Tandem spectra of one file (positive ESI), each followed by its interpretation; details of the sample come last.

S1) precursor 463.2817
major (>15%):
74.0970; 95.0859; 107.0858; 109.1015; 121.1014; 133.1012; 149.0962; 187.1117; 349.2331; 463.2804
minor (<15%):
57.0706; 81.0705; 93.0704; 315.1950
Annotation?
Ion formula probably C28H40NaO4+. This ion alone may not settle the call. RT 579 s.
Peak assignments: 57.0706 C4H9+; 81.0705 C6H9+; 93.0704 C7H9+; 95.0859 C7H11+; 107.0858 C8H11+; 109.1015 C8H13+; 149.0962 C10H13O+; 187.1117 C13H15O+; 463.2804 precursor

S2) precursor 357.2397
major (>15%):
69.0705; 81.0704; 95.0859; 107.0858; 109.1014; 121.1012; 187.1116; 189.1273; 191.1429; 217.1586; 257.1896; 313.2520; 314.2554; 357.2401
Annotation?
The ion is C21H34NaO3+. This ion alone may not settle the call. RT 577 s.
Peak assignments: 69.0705 C5H9+; 81.0704 C6H9+; 95.0859 C7H11+; 107.0858 C8H11+; 109.1014 C8H13+; 187.1116 C13H15O+; 189.1273 C13H17O+; 191.1429 C13H19O+; 217.1586 C15H21O+; 257.1896 C18H25O+; 357.2401 precursor

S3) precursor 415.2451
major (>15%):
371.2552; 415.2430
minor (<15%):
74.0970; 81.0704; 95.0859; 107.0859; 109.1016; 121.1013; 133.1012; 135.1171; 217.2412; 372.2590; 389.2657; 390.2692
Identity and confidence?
Neutral losses: CO2 to 371.2552. By mass alone: 109.1016 C8H13+, 107.0859 C8H11+, 95.0859 C7H11+, 81.0704 C6H9+, 74.0970 C4H12N+. No formula scored well. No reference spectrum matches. RT 578 s.

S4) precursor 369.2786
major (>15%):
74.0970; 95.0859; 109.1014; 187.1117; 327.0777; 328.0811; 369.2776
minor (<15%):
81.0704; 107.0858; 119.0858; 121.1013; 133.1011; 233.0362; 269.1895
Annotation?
Ion formula probably C25H37O2+. RT 579 s.
Chance of each structure for C25H36O2 [M+H]+: Variecolin, C=C(C)C1CCC2(C)CCC3(C)CC4C(C)CC(=O)C4C(C=O)=CCC3C12 (19%); something else (81%)
Peak assignments: 81.0704 C6H9+; 95.0859 C7H11+; 107.0858 C8H11+; 109.1014 C8H13+; 119.0858 C9H11+; 187.1117 C13H15O+; 369.2776 precursor

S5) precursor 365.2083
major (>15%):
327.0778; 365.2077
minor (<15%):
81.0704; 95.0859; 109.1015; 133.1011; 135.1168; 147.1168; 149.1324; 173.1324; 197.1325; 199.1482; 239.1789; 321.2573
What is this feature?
Likely formula C22H30O3 ([M+Na]+, ion C22H30NaO3+). This ion alone may not settle the call. RT 580 s.
Peak assignments: 81.0704 C6H9+; 95.0859 C7H11+; 109.1015 C8H13+; 135.1168 C10H15+; 147.1168 C11H15+; 149.1324 C11H17+; 173.1324 C13H17+; 197.1325 C15H17+; 199.1482 C15H19+; 365.2077 precursor

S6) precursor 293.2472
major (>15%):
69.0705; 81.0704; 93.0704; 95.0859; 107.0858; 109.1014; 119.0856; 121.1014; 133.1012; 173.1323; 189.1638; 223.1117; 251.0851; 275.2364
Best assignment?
Likely formula C19H32O2 ([M+H]+, ion C19H33O2+). RT 580 s.
Chance of each structure for C19H32O2 [M+H]+: Androstane-3,17-diol, CC12CCC3C(CCC4CC(O)CCC43C)C1CCC2O (12%); something else (88%)
Peak assignments: 69.0705 C5H9+; 81.0704 C6H9+; 93.0704 C7H9+; 95.0859 C7H11+; 107.0858 C8H11+; 109.1014 C8H13+; 119.0856 C9H11+; 189.1638 C14H21+

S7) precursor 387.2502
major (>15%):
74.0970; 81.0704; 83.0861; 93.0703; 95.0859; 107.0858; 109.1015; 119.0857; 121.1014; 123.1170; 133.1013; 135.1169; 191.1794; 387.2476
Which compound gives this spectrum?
By mass alone: 135.1169 C10H15+, 123.1170 C9H15+, 119.0857 C9H11+, 109.1015 C8H13+, 107.0858 C8H11+, 95.0859 C7H11+, 93.0703 C7H9+, 83.0861 C6H11+, 81.0704 C6H9+, 74.0970 C4H12N+. No formula scored well. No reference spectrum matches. RT 578 s.

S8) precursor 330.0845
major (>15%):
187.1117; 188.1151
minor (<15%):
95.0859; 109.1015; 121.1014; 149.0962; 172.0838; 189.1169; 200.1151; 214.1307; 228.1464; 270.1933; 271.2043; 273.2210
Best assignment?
The ion is C17H13N3NaO3+. This ion alone may not settle the call. Much of the strong signal is not assigned to this ion. RT 579 s.

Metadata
Source given for the study: environmental samples
Instrument: Q Exactive HF
Preparation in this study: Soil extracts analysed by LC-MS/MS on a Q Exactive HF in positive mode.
Material: forest soil
Setting: forest
Method: positive mode LC-MS/MS, Q Exactive HF
Study: Tuebingen Forest Soil Meta-Metabolome
Repository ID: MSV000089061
